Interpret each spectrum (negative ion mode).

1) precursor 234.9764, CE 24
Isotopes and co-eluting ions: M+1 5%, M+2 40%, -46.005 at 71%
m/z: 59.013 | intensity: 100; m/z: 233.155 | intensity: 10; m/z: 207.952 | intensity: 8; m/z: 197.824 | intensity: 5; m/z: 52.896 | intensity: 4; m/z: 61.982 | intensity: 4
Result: Tentative formulas, best first: C6H4ClN2O6- 0.70. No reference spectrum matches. RT = 573 s

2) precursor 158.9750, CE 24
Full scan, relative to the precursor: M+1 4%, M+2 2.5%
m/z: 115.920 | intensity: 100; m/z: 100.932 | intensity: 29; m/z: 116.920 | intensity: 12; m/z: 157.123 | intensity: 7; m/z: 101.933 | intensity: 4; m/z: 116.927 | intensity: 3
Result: Reads as inorganic or metal-containing ion. RT = 574 s

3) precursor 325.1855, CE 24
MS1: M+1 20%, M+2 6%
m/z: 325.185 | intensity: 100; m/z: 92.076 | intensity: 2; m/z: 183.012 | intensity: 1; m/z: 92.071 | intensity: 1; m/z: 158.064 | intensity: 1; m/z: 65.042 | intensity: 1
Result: Ion formula C18H29O3S-; adduct and structure open. A better scan would help confirm this. RT = 575 s

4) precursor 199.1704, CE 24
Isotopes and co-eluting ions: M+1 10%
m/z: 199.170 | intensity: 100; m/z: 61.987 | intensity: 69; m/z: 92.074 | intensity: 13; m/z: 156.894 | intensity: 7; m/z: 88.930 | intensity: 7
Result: Reads as inorganic or metal-containing ion. RT = 576 s

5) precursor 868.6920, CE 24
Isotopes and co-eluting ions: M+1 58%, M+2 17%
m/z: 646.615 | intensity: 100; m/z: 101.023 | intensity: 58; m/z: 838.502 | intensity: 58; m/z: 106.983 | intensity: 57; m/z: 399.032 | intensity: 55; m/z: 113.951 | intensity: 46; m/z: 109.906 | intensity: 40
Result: Tentatively the lipid HexCer 42:2;O2 (C48H91NO8, [M+CH3COO]-). RT = 576 s

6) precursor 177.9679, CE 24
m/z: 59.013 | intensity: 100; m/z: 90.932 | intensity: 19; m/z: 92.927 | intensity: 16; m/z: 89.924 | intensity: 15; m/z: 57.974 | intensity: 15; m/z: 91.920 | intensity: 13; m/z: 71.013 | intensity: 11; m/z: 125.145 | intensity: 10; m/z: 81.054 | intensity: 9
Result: Reads as inorganic or metal-containing ion. RT = 576 s

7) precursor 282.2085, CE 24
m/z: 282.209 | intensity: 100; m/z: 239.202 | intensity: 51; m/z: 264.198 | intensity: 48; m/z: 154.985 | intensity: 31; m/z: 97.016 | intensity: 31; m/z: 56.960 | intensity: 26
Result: Tentative composition C16H28NO3-. The spectrum may be mixed. RT = 577 s.
Peak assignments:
- 239.202 C15H27O2- loss of HNCO
- 264.198 C16H26NO2- loss of H2O
- 282.209 C16H28NO3- precursor

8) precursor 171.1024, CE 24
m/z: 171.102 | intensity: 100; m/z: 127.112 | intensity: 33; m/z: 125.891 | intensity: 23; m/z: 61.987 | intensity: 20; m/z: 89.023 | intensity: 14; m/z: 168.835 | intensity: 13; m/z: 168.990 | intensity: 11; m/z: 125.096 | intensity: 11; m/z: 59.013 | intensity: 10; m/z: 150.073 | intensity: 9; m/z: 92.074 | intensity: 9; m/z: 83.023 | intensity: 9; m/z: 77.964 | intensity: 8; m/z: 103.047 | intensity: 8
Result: Losses from the precursor: CO2 to 127.112, CH2O2 to 125.096. No confident formula. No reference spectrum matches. The spectrum may be mixed. RT = 579 s

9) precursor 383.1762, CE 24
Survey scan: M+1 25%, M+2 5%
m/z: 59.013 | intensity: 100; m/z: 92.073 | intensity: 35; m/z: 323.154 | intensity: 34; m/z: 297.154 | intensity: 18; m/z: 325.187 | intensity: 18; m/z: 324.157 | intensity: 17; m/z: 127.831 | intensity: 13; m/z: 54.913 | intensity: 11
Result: Losses from the precursor: C2H4O2 to 323.154. Tentative formulas, best first: C25H23N2O2- 0.41; C22H24FN2O3- 0.17. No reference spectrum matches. RT = 579 s

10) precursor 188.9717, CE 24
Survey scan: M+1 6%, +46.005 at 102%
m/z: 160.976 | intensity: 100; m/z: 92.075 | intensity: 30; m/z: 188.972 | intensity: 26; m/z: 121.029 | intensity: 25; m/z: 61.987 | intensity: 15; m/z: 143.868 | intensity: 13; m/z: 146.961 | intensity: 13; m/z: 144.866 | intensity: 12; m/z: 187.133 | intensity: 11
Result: Losses from the precursor: CO to 160.976, C2H2O to 146.961. No confident formula. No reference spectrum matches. RT = 580 s

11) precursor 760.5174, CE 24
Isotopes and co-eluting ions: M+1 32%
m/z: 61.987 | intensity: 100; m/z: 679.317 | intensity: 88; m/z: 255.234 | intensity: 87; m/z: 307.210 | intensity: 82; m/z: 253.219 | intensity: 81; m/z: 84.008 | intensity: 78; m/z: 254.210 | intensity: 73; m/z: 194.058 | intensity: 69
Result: Tentative composition C40H75NO10P-. A better scan would help confirm this. RT = 580 s.
Peak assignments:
- 84.008 C3H2NO2-
- 194.058 C6H13NO4P-
- 253.219 C16H29O2-
- 255.234 C16H31O2-
- 307.210 C22H27O-

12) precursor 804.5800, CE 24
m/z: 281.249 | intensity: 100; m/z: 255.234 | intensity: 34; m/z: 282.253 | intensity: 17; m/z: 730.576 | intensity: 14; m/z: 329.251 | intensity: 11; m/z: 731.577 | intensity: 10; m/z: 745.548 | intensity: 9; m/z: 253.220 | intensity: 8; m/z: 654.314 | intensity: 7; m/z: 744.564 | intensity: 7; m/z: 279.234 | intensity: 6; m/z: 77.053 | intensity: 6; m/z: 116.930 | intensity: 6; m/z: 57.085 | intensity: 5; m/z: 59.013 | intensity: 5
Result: Probably PC 34:1, C42H82NO8P, as [M+HCOO]-. The spectrum may be mixed. RT = 581 s.
Peak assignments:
- 59.013 C2H3O2-
- 253.220 C16H29O2-
- 255.234 C16H31O2-
- 279.234 C18H31O2-
- 281.249 C18H33O2-
- 329.251 C22H33O2-
- 730.576 C41H81NO7P- loss of C2H2O3
- 745.548 C41H78O9P- loss of C2H5NO

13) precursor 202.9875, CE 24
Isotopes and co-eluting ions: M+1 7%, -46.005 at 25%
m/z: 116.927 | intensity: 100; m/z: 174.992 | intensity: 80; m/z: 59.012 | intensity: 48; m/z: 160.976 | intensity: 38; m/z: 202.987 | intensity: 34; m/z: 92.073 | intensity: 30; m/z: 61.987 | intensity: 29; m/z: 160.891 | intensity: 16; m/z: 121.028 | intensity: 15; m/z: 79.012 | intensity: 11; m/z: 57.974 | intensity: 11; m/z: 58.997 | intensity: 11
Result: Losses from the precursor: CO to 174.992, C2H2O to 160.976. No confident formula. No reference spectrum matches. RT = 581 s

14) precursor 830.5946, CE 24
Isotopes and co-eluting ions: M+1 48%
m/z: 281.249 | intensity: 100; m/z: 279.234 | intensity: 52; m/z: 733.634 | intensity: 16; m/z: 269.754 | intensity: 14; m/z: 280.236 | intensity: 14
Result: Probably PC 36:2, C44H84NO8P, as [M+HCOO]-. RT = 581 s.
Peak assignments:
- 279.234 C18H31O2-
- 281.249 C18H33O2-

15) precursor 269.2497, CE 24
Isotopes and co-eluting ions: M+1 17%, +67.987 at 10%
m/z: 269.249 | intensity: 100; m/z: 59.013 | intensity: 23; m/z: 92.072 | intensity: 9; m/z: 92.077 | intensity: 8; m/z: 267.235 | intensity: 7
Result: C17H33O2-; most likely C17H34O2 as [M-H]-. No structure assigned. RT = 582 s

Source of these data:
Organism or sample type: Homo sapiens
Mass spectrometer: Thermo Q Exactive Orbitrap
Preparation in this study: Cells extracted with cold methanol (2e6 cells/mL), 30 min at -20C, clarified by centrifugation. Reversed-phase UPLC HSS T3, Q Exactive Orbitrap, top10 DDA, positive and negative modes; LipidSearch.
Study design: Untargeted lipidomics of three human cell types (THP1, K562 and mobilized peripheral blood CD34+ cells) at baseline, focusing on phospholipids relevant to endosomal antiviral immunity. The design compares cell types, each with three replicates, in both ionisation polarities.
Material: cultured cells
Genotype: IFITM3 overexpression
Strain: K562
Run details: group: K562 Oe-IFITM3
Study: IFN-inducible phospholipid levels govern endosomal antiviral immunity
